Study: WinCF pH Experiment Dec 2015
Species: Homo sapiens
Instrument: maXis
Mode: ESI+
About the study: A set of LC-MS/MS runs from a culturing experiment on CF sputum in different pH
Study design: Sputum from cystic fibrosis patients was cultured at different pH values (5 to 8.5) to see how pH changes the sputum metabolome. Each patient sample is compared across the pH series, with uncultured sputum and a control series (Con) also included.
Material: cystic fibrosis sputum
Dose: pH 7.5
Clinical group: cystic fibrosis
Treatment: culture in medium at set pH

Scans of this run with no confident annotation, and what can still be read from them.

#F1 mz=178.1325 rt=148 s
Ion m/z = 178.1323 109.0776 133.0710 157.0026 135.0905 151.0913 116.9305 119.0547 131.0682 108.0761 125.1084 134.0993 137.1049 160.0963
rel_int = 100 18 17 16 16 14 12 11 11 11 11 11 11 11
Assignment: Ion formula probably C10H16N3+. This scan alone may not settle the call. Much of the strong signal is not assigned to this ion.

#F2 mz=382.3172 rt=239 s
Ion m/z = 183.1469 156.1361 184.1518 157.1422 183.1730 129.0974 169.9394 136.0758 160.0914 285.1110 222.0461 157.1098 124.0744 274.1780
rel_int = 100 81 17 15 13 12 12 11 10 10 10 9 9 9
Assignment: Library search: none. No formula scored well. Low-mass fragments fit 136.0758 C8H10NO+.

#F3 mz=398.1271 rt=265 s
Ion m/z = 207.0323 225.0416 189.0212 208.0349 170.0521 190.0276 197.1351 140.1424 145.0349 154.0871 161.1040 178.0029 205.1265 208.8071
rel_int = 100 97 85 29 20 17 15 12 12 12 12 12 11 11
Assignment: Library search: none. No formula scored well. Low-mass fragments fit 140.1424 C9H18N+.

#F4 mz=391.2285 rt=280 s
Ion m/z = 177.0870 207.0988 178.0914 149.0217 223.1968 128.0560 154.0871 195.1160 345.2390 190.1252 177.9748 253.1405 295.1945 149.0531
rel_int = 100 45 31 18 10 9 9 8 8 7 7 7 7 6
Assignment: Likely Hexa(methoxymethyl)melamine, COCN(COC)c1nc(N(COC)COC)nc(N(COC)COC)n1 (C15H30N6O6, [M+H]+). Class: Organonitrogen compounds.
Assigned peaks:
- 207.0988 C8H11N6O+
- 295.1945 C11H27N4O5+
Ranked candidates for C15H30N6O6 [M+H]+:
- Hexa(methoxymethyl)melamine, COCN(COC)c1nc(N(COC)COC)nc(N(COC)COC)n1 (75%)
- something else (25%)

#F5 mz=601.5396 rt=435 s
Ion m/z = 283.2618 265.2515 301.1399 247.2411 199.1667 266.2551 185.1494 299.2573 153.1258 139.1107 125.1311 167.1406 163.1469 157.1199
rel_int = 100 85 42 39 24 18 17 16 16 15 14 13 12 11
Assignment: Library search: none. No formula scored well. Low-mass fragments fit 163.1469 C12H19+, 125.1311 C9H17+.

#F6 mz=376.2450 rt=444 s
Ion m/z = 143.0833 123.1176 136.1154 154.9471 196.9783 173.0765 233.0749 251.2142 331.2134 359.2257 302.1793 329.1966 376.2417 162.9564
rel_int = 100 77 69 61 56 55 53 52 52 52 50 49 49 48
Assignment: Ion formula probably C22H34NO4+. Much of the strong signal is not assigned to this ion.

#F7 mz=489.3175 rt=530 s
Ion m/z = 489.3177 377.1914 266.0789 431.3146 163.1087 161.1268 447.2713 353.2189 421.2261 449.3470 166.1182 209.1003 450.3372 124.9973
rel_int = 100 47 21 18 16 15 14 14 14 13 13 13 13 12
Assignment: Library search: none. No formula scored well. Precursor loses C3H6 to 447.2713.

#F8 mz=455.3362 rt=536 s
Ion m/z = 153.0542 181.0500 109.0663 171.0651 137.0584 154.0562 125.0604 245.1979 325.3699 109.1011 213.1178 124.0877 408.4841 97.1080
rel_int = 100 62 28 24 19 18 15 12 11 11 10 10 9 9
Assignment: Ion formula probably C27H43N4O2+. This scan alone may not settle the call.

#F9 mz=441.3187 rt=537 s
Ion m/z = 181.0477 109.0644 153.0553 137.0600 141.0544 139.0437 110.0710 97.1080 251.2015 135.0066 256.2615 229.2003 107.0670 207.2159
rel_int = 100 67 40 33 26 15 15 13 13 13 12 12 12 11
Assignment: Ion formula probably C25H45O6+.

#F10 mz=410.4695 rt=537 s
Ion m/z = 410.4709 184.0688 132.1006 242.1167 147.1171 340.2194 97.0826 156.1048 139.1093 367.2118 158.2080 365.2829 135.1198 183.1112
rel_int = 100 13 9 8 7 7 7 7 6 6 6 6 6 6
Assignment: Ion formula probably C28H60N+.

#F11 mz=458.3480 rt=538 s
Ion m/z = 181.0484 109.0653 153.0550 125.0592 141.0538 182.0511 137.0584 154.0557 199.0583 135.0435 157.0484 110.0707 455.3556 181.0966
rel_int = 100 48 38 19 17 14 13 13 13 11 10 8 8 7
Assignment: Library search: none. No formula scored well. Low-mass fragments fit 109.0653 C7H9O+.

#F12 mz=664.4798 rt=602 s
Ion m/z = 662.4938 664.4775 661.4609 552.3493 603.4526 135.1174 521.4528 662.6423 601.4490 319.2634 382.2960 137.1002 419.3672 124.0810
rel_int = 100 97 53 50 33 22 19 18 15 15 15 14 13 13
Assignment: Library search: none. No formula scored well. Low-mass fragments fit 135.1174 C10H15+.

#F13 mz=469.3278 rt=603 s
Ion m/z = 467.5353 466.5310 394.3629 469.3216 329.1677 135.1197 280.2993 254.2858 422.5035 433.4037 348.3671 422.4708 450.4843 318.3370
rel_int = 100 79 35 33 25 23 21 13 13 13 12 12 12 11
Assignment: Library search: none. No formula scored well.

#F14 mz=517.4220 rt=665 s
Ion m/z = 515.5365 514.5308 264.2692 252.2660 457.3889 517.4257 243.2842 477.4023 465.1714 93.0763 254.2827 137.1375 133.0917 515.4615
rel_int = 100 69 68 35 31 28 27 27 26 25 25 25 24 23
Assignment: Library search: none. No formula scored well.

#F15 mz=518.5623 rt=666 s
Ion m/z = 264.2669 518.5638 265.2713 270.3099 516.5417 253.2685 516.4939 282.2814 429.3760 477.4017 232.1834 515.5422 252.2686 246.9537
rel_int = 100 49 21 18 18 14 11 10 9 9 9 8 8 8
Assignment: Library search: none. Tentative formulas, best first: C36H72N+ (26% of fragment height).

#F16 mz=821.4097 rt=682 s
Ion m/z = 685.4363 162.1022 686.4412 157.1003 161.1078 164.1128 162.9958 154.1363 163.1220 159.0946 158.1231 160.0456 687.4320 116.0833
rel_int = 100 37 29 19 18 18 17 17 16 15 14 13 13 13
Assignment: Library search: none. No formula scored well. Low-mass fragments fit 163.1220 C10H15N2+, 157.1003 C12H13+.

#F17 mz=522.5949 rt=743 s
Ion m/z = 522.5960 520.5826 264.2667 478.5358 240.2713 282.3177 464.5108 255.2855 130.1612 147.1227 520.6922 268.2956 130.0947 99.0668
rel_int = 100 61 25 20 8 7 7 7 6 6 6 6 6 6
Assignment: Composition C36H76N+; not identified further.

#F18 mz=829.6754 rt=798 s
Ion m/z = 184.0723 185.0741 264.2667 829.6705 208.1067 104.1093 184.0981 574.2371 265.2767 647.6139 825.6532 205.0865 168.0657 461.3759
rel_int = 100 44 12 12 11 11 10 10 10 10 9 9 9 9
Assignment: Ion formula probably C47H94N2O7P+.
Assigned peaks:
- 168.0657 C8H10NO3+
- 184.0723 C5H15NO4P+
- 184.0981 C12H12N2+•
- 205.0865 C12H13O3+
- 264.2667 C18H34N+
- 461.3759 C26H54O4P+
- 647.6139 C46H79O+
- 829.6705 precursor
